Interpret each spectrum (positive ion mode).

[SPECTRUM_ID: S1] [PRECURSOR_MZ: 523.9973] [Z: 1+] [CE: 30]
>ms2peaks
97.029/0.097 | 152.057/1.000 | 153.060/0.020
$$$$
Likely Guanosine triphosphate, Nc1nc2c(ncn2C2OC(COP(=O)(O)OP(=O)(O)OP(=O)(O)O)C(O)C2O)c(=O)[nH]1 or a close isomer (C10H16N5O14P3, [M+H]+). Likely class: Purine nucleotides. It comes off at 2.2 min.
Chance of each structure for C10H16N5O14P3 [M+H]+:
0.34 Guanosine triphosphate, Nc1nc2c(ncn2C2OC(COP(=O)(O)OP(=O)(O)OP(=O)(O)O)C(O)C2O)c(=O)[nH]1
0.07 8-hydroxy-ATP, Nc1ncnc2c1nc(O)n2C1OC(COP(=O)(O)OP(=O)(O)OP(=O)(O)O)C(O)C1O
0.06 Nc1ncnc2c1N1OC1N2C1OC(COP(=O)(O)OP(=O)(O)OP(=O)(O)O)C(O)C1O
0.04 N=c1nc(O)c2ncn(C3OC(COP(=O)(O)OP(=O)(O)O)C(OP(=O)(O)O)C3O)c2[nH]1
0.49 none of these
Fragment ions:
97.029: C5H5O2+
152.057: C5H6N5O+

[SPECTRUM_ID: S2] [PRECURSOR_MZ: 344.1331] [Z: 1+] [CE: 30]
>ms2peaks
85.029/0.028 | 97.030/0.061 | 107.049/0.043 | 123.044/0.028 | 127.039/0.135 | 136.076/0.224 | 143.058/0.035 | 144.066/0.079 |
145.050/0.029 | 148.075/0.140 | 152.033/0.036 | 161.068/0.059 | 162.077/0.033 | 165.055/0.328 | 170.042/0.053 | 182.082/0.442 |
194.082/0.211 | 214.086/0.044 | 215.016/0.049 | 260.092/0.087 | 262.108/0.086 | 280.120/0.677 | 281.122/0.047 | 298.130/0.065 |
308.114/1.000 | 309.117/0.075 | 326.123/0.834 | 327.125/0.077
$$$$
Likely N-Fructosyl tyrosine, O=C(O)C(Cc1ccc(O)cc1)NCC1(O)OC(CO)C(O)C1O or a close isomer (C15H21NO8, [M+H]+). Likely class: Carboxylic acids and derivatives. It comes off at 2.3 min.
Chance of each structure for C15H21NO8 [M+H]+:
0.18 N-(1-deoxy-fructopyranos-1-yl)-tyrosine betaine, O=C(O)C(Cc1ccc(O)cc1)NCC1(O)OCC(O)C(O)C1O
0.17 N-Fructosyl tyrosine, O=C(O)C(Cc1ccc(O)cc1)NCC1(O)OC(CO)C(O)C1O
0.03 O=C(O)C(Cc1ccc(O)cc1)NCC(=O)C(O)C(O)C(O)CO
0.62 none of these
Fragment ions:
97.030: C5H5O2+
107.049: C7H7O+
127.039: C6H7O3+
136.076: C8H10NO+
144.066: C6H10NO3+
148.075: C9H10NO+ loss of C6H12O7
165.055: C9H9O3+ loss of C6H13NO5
182.082: C9H12NO3+ loss of C6H10O5
194.082: C10H12NO3+ loss of C5H10O5
260.092: C14H14NO4+ loss of CH8O4
262.108: C14H16NO4+ loss of CH6O4
280.120: C14H18NO5+ loss of CH2O2 + H2O
308.114: C15H18NO6+ loss of 2 H2O

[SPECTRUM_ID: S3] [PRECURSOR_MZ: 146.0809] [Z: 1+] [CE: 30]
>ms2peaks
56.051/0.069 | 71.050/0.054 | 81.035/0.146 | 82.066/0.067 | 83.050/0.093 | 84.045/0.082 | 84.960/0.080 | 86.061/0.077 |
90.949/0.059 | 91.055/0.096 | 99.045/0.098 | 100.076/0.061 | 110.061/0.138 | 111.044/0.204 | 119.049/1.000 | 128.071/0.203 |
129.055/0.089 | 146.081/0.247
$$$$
The ion is C6H12NO3+. Some main peaks are unassigned, so the spectrum may be mixed. It comes off at 2.3 min.

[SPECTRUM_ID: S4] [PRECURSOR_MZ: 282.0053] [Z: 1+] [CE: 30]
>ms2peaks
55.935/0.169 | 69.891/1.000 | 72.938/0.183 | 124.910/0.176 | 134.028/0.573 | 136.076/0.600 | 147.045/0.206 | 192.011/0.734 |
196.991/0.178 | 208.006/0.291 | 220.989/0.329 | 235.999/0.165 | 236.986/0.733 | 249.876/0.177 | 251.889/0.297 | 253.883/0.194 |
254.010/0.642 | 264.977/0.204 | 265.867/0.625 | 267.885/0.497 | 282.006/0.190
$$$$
Neutral losses: CH3NO to 236.986, C2H2O3 to 208.006. It comes off at 2.3 min.

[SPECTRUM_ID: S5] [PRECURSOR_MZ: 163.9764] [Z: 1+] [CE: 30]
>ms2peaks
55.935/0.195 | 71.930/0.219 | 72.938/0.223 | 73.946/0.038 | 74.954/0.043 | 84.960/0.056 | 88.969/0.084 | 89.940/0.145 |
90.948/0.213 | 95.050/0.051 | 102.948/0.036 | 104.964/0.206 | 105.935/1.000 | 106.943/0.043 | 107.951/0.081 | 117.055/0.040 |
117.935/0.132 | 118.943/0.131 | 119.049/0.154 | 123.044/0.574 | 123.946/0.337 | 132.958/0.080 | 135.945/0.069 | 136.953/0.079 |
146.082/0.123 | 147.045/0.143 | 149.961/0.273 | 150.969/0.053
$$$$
Reads as inorganic or metal-containing ion. It comes off at 2.3 min.

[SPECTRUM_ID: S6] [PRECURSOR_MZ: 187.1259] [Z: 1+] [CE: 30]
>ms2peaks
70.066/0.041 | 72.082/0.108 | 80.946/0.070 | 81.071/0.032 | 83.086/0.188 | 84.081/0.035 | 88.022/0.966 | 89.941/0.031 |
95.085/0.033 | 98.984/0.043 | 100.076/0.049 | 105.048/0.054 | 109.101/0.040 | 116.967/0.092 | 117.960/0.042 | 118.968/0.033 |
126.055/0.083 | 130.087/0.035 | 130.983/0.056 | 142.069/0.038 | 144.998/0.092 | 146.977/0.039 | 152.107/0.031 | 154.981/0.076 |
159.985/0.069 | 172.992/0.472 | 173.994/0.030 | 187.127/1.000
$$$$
Ion C9H19N2S+, likely [M+H]+ of C9H18N2S; structure open. It comes off at 2.3 min.
Chance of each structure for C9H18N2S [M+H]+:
0.35 3-cyclohexyl-1,1-dimethylthiourea, CN(C)C(=S)NC1CCCCC1
0.65 none of these
Fragment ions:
70.066: C4H8N+ loss of C5H11NS
72.082: C4H10N+ loss of C5H9NS
83.086: C6H11+ loss of C3H8N2S
88.022: C3H6NS+ loss of C6H13N
105.048: C3H9N2S+ loss of C6H10
109.101: C8H13+ loss of CH6N2S
187.127: C9H19N2S+ (precursor)

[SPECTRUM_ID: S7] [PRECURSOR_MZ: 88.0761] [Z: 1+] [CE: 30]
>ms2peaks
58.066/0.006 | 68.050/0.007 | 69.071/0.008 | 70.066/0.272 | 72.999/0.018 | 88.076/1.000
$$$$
The ion is C4H10NO+. It comes off at 2.3 min.
Chance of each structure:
0.28 Diethanolamine, OCCNCCO as [M+H-H2O]+
0.05 1,2-dimethylaziridin-2-ol, CN1CC1(C)O as [M+H]+
0.04 2-(1-Aziridinyl)ethanol, OCCN1CC1 as [M+H]+
0.63 none of these
Fragment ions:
70.066: C4H8N+ loss of H2O
88.076: C4H10NO+ (precursor)

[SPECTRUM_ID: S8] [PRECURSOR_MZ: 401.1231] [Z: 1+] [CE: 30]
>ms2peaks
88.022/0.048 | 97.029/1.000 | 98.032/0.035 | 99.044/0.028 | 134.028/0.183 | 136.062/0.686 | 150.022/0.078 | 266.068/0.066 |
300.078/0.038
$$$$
Tentatively Nc1ncnc2c1ncn2C1OC(CS(=O)CCC(N)C(=O)O)C(O)C1O (C14H20N6O6S, [M+H]+). Likely class: 5'-deoxyribonucleosides. It comes off at 2.3 min.
Chance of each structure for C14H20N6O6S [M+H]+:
0.64 Nc1ncnc2c1ncn2C1OC(CS(=O)CCC(N)C(=O)O)C(O)C1O
0.36 none of these
Fragment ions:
88.022: C3H6NS+
97.029: C5H5O2+
134.028: C4H8NO2S+
136.062: C5H6N5+
150.022: C4H8NO3S+
266.068: C13H8N5O2+ loss of CH13NO4S

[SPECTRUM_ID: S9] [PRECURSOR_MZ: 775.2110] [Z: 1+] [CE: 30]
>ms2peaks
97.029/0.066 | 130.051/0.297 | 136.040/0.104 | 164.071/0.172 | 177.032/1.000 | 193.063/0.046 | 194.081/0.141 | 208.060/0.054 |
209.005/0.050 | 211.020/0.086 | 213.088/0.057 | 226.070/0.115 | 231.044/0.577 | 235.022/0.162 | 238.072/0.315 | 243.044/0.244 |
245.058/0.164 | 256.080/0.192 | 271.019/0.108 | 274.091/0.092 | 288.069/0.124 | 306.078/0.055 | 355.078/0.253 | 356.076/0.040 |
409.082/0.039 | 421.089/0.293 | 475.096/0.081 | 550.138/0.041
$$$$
Low-mass fragments fit 130.051 C5H8NO3+, 97.029 C5H5O2+. It comes off at 2.3 min.

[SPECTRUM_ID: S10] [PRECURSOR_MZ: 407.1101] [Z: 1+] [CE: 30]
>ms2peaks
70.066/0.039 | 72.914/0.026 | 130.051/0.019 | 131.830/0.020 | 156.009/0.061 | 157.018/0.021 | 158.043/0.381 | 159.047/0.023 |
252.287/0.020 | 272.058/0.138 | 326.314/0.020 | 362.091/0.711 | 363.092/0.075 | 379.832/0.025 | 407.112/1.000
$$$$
Likely S-adenosylhomocysteine, Nc1ncnc2c1ncn2C1OC(CSCCC(N)C(=O)O)C(O)C1O (C14H20N6O5S, [M+Na]+). It comes off at 2.3 min.
Chance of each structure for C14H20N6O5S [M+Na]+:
0.85 S-adenosylhomocysteine, Nc1ncnc2c1ncn2C1OC(CSCCC(N)C(=O)O)C(O)C1O
0.05 Nc1ccnc2c1nnn2C1OC(CSCCC(N)C(=O)O)C(O)C1O
0.10 none of these
Fragment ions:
70.066: C4H8N+
272.058: C10H11N5NaOS+ loss of C4H9NO4
362.091: C13H17N5NaO4S+ loss of CH3NO
407.112: C14H20N6NaO5S+ (precursor)

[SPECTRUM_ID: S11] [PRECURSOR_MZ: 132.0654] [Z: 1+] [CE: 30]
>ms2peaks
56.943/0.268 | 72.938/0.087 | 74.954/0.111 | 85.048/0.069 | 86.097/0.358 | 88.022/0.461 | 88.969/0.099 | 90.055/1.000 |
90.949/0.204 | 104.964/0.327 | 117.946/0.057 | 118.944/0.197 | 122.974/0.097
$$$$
Ion C5H10NO3+, likely [M+H]+ of C5H9NO3; structure open. Some main peaks are unassigned, so the spectrum may be mixed. It comes off at 2.3 min.

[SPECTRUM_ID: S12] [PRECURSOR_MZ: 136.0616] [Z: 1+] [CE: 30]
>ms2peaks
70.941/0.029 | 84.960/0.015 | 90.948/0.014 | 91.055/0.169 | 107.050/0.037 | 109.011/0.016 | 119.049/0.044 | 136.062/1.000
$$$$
The ion is C5H6N5+. It comes off at 2.3 min.

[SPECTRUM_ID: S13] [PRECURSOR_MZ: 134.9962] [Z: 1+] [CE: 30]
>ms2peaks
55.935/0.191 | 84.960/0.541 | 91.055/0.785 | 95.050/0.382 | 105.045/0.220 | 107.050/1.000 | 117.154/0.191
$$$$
No confident match or formula. It comes off at 2.4 min.

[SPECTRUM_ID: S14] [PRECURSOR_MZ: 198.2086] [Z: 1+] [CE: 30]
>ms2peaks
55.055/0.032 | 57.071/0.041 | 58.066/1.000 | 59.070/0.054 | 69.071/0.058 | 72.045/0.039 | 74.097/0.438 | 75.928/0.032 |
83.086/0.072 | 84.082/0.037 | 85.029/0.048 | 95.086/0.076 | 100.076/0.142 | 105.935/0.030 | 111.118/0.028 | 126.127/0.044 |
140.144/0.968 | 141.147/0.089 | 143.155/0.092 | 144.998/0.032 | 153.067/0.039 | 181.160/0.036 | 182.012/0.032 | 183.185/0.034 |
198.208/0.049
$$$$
Low-mass fragments fit 143.155 C8H19N2+, 140.144 C9H18N+. It comes off at 2.4 min.

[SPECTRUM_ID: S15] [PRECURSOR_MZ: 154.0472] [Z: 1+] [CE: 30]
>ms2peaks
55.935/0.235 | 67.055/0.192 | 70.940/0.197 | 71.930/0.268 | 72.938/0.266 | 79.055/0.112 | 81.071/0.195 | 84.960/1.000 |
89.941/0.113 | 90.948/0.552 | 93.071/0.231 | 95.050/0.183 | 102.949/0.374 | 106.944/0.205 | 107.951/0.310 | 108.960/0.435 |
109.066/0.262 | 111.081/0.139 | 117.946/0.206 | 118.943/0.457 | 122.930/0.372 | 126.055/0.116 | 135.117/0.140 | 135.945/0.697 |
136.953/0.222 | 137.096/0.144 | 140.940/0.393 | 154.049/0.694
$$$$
The ion is C5H9NNaO3+. This ion alone may not settle the call. Some main peaks are unassigned, so the spectrum may be mixed. It comes off at 2.4 min.

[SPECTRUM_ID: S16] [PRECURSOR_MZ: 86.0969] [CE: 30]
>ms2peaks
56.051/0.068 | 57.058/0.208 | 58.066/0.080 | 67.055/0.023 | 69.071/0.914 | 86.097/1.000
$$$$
Neutral losses: NH3 to 69.071. Low-mass fragments fit 69.071 C5H9+. It comes off at 2.4 min.

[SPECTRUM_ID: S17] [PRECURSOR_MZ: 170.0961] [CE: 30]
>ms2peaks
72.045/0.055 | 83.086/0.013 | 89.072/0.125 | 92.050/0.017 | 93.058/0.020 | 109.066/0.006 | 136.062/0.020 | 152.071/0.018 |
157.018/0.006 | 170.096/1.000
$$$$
The ion is C12H12N+. It comes off at 2.4 min.

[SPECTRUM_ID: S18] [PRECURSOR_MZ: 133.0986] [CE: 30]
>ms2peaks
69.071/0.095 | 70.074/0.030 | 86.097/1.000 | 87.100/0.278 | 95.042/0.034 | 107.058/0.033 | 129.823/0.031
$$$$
Low-mass fragments fit 86.097 C5H12N+, 69.071 C5H9+. It comes off at 2.4 min.

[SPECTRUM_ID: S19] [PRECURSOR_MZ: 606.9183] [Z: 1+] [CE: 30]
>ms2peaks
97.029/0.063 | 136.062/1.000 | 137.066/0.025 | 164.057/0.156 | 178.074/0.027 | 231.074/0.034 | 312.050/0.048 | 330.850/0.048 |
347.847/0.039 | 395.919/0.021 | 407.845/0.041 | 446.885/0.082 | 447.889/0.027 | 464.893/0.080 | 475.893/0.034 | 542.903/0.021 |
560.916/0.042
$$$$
Low-mass fragments fit 164.057 C6H6N5O+, 136.062 C5H6N5+, 97.029 C5H5O2+. It comes off at 2.4 min.

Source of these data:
Species: Homo sapiens
Mass spectrometer: Agilent 6545 QTOF
Preparation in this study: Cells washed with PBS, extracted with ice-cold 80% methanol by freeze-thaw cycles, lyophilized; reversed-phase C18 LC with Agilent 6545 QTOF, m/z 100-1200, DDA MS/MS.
Sample metadata: strain: MDA-MB-231; extract: 80% methanol; material: breast cancer cells; genotype: KDM2B knockdown (shKDM2B); chromatography: Reversed phase; Agilent InfityLab Poroshell 120 SB-C18 (100 x 2.1mm, 2.7um)
Project: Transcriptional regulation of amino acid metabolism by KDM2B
